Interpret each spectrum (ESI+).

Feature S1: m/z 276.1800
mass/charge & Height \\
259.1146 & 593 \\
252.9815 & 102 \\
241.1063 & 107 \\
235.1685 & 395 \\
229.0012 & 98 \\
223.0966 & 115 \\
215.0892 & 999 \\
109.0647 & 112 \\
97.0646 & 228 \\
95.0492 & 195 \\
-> Ion formula probably C13H26NO5+. This ion alone may not settle the call. Some main peaks are unassigned, so the spectrum may be mixed. Retention time: 0.8 min.

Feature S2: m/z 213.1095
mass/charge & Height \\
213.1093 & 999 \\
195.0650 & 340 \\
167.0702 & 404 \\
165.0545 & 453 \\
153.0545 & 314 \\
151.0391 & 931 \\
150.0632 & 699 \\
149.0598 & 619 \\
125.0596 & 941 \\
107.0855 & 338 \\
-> Ion formula probably C9H18NaO4+. The call may need more than this one scan. Retention time: 0.8 min.

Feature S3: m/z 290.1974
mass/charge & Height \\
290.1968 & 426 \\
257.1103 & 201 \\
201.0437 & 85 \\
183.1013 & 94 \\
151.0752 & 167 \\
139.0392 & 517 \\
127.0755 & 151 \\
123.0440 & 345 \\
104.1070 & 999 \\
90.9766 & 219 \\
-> Ion formula probably C14H28NO5+. This scan alone may not settle the call. Confidence 0.78. Retention time: 0.8 min.
Peak assignments: m/z 104.1070 C5H14NO+ | m/z 123.0440 C7H7O2+ | m/z 127.0755 C7H11O2+ | m/z 139.0392 C7H7O3+ | m/z 151.0752 C9H11O2+ | m/z 290.1968 precursor

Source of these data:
Source: Homo sapiens
MS platform: Q Exactive
Material: oral cavity swab
Method: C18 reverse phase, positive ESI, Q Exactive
Extract: ethanol-water (9:1)
Time: day 3
Tags: SEED, untargeted metabolomics, fecal
